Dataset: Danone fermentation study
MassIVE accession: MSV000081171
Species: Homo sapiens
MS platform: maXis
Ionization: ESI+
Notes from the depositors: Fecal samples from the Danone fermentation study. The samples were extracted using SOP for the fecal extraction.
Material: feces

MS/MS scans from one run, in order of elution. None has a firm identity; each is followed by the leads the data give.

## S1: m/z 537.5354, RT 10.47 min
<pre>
537.5363=54 (C34H69N2O2+ precursor),
300.3062=3,
299.3052=19 (C18H39N2O+),
283.2816=22,
282.2789=100 (C18H36NO+),
281.2951=15 (C18H37N2+)
</pre>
[M+H]+ of C34H68N2O2; a weak lead is N-[2-(hexadecanoylamino)ethyl]hexadecanamide, CCCCCCCCCCCCCCCC(=O)NCCNC(=O)CCCCCCCCCCCCCCC or something close to it.
Possible structures for C34H68N2O2 [M+H]+ (probability): N-[2-(hexadecanoylamino)ethyl]hexadecanamide, CCCCCCCCCCCCCCCC(=O)NCCNC(=O)CCCCCCCCCCCCCCC (68%) | not listed (32%)

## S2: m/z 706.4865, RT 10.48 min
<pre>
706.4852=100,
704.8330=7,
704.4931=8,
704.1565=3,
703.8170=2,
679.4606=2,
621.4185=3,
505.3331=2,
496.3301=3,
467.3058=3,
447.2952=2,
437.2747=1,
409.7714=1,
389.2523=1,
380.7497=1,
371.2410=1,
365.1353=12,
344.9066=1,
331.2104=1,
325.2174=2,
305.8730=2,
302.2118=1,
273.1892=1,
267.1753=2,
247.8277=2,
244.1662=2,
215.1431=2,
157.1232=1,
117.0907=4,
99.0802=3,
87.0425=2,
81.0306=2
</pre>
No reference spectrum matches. No confident formula. Low-mass fragments fit 117.0907 C6H13O2+, 99.0802 C6H11O+.

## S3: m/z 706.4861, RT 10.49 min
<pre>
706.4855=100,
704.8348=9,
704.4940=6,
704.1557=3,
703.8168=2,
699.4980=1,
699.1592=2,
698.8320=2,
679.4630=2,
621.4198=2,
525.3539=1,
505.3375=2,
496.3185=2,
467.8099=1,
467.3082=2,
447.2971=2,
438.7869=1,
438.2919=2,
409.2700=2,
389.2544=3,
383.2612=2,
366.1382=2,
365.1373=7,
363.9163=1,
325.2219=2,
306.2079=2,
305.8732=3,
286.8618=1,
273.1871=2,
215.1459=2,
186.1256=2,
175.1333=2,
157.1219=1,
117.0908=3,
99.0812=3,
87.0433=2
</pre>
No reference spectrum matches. No confident formula. Low-mass fragments fit 157.1219 C9H17O2+, 117.0908 C6H13O2+.

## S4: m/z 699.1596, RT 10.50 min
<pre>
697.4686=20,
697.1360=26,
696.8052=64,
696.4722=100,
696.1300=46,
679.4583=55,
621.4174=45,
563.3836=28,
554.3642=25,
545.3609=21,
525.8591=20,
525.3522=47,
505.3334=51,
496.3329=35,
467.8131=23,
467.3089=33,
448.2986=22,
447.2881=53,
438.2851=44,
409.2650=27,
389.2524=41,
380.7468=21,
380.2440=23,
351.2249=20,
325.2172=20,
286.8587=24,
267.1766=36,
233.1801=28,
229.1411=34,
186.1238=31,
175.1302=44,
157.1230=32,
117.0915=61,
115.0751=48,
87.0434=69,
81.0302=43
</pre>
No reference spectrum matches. No confident formula. Low-mass fragments fit 115.0751 C6H11O2+, 87.0434 C4H7O2+.

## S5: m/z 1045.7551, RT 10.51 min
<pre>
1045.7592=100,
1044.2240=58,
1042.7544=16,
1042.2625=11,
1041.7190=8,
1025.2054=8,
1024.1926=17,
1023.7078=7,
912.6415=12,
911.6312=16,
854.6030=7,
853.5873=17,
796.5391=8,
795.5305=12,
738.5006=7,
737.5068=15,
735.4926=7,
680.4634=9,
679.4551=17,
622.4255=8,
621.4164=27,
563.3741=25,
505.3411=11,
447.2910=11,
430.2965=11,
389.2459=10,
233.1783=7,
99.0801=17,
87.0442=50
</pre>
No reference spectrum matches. No confident formula. Low-mass fragments fit 99.0801 C6H11O+, 87.0442 C4H7O2+.

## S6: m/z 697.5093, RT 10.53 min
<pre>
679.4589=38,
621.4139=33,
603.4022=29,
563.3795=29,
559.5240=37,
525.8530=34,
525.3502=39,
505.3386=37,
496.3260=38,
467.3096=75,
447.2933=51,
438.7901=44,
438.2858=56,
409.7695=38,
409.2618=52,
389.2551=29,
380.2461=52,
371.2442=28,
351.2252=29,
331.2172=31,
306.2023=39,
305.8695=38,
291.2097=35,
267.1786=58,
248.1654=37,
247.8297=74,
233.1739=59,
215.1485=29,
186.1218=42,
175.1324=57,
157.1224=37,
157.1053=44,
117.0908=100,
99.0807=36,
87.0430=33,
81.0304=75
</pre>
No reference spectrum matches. No confident formula. Low-mass fragments fit 157.1224 C9H17O2+, 117.0908 C6H13O2+, 99.0807 C6H11O+.

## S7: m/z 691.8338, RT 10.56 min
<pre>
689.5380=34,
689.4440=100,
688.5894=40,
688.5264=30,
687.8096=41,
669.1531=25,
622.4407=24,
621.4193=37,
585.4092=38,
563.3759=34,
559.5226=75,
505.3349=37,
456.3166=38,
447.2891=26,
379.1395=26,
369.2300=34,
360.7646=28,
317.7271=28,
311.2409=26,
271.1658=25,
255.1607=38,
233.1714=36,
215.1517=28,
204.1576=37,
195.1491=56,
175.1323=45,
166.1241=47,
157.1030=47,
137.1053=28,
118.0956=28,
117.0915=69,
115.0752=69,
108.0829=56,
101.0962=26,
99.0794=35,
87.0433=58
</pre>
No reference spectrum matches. No confident formula. Low-mass fragments fit 115.0752 C6H11O2+, 101.0962 C6H13O+.

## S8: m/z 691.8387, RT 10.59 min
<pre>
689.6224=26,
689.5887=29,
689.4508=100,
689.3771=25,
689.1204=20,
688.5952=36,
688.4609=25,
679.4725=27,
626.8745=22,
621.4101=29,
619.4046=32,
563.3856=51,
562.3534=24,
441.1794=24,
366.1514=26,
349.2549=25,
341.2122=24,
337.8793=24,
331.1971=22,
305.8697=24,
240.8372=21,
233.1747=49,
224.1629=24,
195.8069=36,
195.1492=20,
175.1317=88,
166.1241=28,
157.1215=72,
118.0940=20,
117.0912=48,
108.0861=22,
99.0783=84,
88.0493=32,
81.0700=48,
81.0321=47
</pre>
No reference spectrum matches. No confident formula. Low-mass fragments fit 117.0912 C6H13O2+, 81.0700 C6H9+.

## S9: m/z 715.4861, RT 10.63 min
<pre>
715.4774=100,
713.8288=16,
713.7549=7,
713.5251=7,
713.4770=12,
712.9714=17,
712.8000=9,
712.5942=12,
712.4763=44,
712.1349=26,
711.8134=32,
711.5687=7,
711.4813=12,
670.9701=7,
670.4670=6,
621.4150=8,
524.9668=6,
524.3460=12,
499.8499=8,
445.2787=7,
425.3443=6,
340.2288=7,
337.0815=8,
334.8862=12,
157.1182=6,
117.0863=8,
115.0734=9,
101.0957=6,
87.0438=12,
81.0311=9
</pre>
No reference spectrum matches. No confident formula. Low-mass fragments fit 101.0957 C6H13O+, 87.0438 C4H7O2+.

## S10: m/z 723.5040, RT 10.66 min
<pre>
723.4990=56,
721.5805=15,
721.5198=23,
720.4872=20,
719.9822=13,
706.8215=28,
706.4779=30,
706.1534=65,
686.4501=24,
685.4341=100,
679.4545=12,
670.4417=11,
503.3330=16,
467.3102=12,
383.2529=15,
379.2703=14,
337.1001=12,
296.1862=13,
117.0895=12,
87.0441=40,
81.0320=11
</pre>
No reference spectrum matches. No confident formula. Mass differences fit NH3 to 706.4779. Low-mass fragments fit 87.0441 C4H7O2+.

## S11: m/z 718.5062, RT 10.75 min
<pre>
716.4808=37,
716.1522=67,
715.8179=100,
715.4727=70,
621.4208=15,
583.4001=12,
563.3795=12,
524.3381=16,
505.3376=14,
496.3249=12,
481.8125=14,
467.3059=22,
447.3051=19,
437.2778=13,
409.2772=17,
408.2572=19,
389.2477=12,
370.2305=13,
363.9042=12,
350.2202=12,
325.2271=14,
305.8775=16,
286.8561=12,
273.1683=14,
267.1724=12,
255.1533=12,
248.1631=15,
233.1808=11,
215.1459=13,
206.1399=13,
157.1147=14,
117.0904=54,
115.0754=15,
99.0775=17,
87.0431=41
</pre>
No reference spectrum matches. No confident formula. Low-mass fragments fit 117.0904 C6H13O2+, 115.0754 C6H11O2+.

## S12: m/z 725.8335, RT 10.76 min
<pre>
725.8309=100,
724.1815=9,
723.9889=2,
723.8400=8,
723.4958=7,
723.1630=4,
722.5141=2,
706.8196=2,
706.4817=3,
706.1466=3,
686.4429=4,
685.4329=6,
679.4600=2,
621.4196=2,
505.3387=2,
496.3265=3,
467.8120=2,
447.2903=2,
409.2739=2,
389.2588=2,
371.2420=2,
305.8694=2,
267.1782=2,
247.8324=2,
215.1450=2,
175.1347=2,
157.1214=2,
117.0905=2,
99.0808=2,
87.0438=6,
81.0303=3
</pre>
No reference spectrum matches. No confident formula. Low-mass fragments fit 117.0905 C6H13O2+, 99.0808 C6H11O+, 87.0438 C4H7O2+.

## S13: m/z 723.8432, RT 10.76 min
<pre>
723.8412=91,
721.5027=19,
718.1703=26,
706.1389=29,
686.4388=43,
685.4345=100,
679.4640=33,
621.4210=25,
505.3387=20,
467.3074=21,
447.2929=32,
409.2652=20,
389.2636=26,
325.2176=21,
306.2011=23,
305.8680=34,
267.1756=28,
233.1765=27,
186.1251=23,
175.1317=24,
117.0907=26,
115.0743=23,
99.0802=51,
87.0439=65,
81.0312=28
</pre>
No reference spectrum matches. No confident formula. Low-mass fragments fit 117.0907 C6H13O2+, 99.0802 C6H11O+, 87.0439 C4H7O2+.

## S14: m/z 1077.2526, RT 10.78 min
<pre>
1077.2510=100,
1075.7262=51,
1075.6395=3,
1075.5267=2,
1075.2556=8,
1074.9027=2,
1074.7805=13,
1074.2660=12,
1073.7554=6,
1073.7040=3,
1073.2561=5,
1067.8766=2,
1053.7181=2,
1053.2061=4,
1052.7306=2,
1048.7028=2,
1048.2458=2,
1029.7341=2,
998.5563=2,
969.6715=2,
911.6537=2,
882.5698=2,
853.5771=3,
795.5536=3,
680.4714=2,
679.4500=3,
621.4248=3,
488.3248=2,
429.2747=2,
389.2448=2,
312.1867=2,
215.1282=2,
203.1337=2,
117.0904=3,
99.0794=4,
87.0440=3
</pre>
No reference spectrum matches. No confident formula. Low-mass fragments fit 117.0904 C6H13O2+, 87.0440 C4H7O2+.

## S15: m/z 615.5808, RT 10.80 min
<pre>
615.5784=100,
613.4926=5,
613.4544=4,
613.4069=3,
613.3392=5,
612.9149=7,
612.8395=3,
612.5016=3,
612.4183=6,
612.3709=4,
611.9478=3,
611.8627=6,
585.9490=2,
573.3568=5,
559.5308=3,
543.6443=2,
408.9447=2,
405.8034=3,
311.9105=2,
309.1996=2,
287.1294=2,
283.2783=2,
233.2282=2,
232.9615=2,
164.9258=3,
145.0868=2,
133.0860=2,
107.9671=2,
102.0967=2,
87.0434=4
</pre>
Ion formula probably C38H76N2NaO2+. This ion alone may not settle the call.
